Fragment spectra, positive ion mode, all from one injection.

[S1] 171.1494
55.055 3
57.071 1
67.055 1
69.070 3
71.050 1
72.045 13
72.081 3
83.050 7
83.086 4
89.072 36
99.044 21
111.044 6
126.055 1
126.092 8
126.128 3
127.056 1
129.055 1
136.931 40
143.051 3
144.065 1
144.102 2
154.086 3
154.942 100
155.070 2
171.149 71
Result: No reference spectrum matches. No confident formula. Fragments with one fitting formula: 126.092 C7H12NO+, 89.072 C3H9N2O+, 83.050 C5H7O+. Retention time: 6.9 min.

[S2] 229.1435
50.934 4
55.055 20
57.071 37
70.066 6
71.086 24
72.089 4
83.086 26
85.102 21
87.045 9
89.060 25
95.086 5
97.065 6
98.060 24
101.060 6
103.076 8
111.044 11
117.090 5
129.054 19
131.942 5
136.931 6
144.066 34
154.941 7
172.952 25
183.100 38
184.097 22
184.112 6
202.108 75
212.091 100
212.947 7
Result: Ion formula probably C10H22NaO4+. This spectrum alone may not be enough to confirm it. Retention time: 6.8 min.

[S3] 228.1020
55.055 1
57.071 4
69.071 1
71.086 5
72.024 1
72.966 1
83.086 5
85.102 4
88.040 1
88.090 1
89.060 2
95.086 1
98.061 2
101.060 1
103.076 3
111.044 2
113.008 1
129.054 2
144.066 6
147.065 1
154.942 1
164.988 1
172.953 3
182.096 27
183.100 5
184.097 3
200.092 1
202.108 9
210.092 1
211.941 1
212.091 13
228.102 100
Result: C14H14NO2+; most likely C14H13NO2 as [M+H]+. No structure assigned. Retention time: 6.9 min.

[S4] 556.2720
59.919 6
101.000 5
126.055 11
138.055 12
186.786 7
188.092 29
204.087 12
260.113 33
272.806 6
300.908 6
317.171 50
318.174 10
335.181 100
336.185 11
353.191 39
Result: Ion formula probably C26H42N3O8S+. This spectrum alone may not be enough to confirm it. (p = 0.60). Retention time: 6.9 min.
Assigned peaks: 126.055 = C6H8NO2+ | 138.055 = C7H8NO2+ | 188.092 = C8H14NO4+ | 204.087 = C8H14NO5+ | 260.113 = C11H18NO6+ | 317.171 = C14H25N2O6+ | 335.181 = C14H27N2O7+ | 353.191 = C18H29N2O3S+

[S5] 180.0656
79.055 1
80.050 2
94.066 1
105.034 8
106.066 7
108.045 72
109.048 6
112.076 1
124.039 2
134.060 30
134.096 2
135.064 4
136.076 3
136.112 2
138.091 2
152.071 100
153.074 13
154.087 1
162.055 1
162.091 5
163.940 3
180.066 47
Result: C9H10NO3+; most likely C9H9NO3 as [M+H]+. No structure assigned. (p = 0.90). Retention time: 6.9 min.
Assigned peaks: 105.034 = C7H5O+ (C2H5NO2 lost) | 106.066 = C7H8N+ (C2H2O3 lost) | 108.045 = C6H6NO+ (C3H4O2 lost) | 134.060 = C8H8NO+ (CH2O2 lost) | 152.071 = C8H10NO2+ (CO lost) | 180.066 = C9H10NO3+ (precursor)

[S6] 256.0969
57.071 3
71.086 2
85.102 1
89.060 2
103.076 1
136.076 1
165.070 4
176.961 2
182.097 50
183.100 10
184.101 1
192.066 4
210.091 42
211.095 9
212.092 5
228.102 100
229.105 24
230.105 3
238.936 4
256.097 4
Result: Ion formula probably C15H14NO3+. (p = 0.77). Retention time: 6.9 min.
Assigned peaks: 182.097 = C13H12N+ (C2H2O3 lost) | 210.091 = C14H12NO+ (CH2O2 lost) | 228.102 = C14H14NO2+ (CO lost) | 256.097 = C15H14NO3+ (precursor)

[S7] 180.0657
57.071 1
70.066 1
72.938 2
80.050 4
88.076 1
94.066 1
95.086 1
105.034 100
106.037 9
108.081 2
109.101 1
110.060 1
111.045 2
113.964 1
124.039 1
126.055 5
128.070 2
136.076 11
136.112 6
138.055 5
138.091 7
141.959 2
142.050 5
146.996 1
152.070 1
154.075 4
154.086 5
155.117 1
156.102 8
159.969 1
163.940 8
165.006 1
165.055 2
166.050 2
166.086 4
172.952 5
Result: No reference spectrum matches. No confident formula. Fragments with one fitting formula: 136.076 C8H10NO+, 126.055 C6H8NO2+. Retention time: 6.9 min.

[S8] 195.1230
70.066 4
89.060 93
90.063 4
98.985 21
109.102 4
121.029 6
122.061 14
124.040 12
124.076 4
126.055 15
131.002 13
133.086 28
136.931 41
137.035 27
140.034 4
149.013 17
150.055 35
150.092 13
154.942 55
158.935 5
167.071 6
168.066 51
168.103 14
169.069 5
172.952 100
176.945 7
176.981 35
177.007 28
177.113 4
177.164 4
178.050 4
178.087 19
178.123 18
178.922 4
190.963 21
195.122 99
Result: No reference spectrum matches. No confident formula. Fragments with one fitting formula: 150.092 C9H12NO+, 133.086 C6H13O3+, 122.061 C7H8NO+, 89.060 C4H9O2+. Often a marker: 133.086 (polyethylene glycol unit), 89.060 (polyethylene glycol unit); isomers are possible. Retention time: 6.9 min.

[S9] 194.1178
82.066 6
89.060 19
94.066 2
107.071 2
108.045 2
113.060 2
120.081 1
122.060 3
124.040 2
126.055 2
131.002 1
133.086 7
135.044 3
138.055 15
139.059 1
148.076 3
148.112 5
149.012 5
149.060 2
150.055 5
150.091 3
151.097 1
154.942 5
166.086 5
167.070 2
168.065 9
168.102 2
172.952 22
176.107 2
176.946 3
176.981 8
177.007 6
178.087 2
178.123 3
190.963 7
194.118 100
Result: C11H16NO2+; most likely C11H15NO2 as [M+H]+. No structure assigned. Retention time: 6.9 min.

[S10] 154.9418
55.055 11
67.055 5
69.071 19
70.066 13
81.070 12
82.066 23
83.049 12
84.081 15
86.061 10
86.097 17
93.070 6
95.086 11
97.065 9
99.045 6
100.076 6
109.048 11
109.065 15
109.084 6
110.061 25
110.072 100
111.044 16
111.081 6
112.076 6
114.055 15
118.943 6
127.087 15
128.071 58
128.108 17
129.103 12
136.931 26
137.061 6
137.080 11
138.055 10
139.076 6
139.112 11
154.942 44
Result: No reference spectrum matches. No confident formula. Retention time: 6.9 min.

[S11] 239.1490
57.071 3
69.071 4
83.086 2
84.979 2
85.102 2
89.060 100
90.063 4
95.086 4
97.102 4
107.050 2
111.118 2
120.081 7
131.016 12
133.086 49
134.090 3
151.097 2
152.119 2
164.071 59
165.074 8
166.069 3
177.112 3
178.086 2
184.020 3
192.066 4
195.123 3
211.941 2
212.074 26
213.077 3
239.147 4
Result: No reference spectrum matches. No confident formula. Fragments with one fitting formula: 133.086 C6H13O3+, 120.081 C8H10N+, 89.060 C4H9O2+. Often a marker: 133.086 (polyethylene glycol unit), 89.060 (polyethylene glycol unit); isomers are possible. Retention time: 6.9 min.

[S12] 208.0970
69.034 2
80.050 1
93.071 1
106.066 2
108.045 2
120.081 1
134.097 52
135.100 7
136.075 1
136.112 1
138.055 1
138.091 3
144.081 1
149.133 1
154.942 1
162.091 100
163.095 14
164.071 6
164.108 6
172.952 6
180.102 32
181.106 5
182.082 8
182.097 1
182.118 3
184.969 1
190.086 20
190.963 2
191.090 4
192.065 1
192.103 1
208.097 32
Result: C11H14NO3+; most likely C11H13NO3 as [M+H]+. No structure assigned. (p = 0.77). Retention time: 6.9 min.
Assigned peaks: 134.097 = C9H12N+ (C2H2O3 lost) | 162.091 = C10H12NO+ (CH2O2 lost) | 164.071 = C9H10NO2+ (C2H4O lost) | 164.108 = C10H14NO+ (CO2 lost) | 180.102 = C10H14NO2+ (CO lost) | 182.082 = C9H12NO3+ (C2H2 lost) | 190.086 = C11H12NO2+ (H2O lost) | 208.097 = C11H14NO3+ (precursor)

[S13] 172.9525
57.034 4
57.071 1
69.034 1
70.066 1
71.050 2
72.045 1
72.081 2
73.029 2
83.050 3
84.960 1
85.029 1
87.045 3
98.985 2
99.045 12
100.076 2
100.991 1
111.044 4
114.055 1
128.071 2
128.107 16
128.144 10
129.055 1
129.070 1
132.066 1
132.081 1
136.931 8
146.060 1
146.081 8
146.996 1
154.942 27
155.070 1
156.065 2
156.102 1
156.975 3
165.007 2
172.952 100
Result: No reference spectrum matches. No confident formula. Mass differences fit H2O to 154.942, 2 H2O to 136.931. Retention time: 6.9 min.

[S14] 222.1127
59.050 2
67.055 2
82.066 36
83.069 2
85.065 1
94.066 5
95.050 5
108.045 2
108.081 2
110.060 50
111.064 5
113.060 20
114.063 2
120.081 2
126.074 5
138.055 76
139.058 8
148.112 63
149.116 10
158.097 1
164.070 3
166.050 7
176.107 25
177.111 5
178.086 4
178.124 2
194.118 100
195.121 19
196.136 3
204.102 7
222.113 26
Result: C12H16NO3+; most likely C12H15NO3 as [M+H]+. No structure assigned. (p = 0.82). Retention time: 6.9 min.
Assigned peaks: 82.066 = C5H8N+ (C7H8O3 lost) | 94.066 = C6H8N+ (C6H8O3 lost) | 95.050 = C6H7O+ (C6H9NO2 lost) | 110.060 = C6H8NO+ (C6H8O2 lost) | 113.060 = C6H9O2+ (C6H7NO lost) | 138.055 = C7H8NO2+ (C5H8O lost) | 148.112 = C10H14N+ (C2H2O3 lost) | 166.050 = C8H8NO3+ (C4H8 lost) | 176.107 = C11H14NO+ (CH2O2 lost) | 194.118 = C11H16NO2+ (CO lost) | 204.102 = C12H14NO2+ (H2O lost) | 222.113 = C12H16NO3+ (precursor)

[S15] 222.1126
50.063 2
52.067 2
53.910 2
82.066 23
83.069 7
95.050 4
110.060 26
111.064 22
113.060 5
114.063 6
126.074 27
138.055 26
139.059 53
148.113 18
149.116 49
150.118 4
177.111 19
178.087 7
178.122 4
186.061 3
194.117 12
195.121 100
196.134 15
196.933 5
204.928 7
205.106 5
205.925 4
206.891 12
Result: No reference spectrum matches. No confident formula. Fragments with one fitting formula: 148.113 C10H14N+, 138.055 C7H8NO2+, 113.060 C6H9O2+, 110.060 C6H8NO+, 82.066 C5H8N+. Retention time: 6.8 min.

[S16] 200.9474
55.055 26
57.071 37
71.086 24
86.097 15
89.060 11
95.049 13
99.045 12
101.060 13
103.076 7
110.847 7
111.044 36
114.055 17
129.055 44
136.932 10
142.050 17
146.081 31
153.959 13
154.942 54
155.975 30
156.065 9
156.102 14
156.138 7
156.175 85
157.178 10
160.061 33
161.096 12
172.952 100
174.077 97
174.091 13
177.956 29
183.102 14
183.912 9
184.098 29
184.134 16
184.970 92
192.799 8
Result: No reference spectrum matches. No confident formula. Retention time: 6.9 min.

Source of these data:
Sample origin: Clostridium difficile
Acquired on: UHPLC dionex 3000- qExactive Focus
Medium: sporulation medium
Strain: 630Δerm
Time: 6 h exponential growth
Material: peptidoglycan muropeptides from vegetative cells
Genotype: csfV ΔpgdA double mutant
Title: 2020 LCMS CdifficilePGs deacetylation
Keywords: N-deacetylase, Lysozyme, peptidoglycan
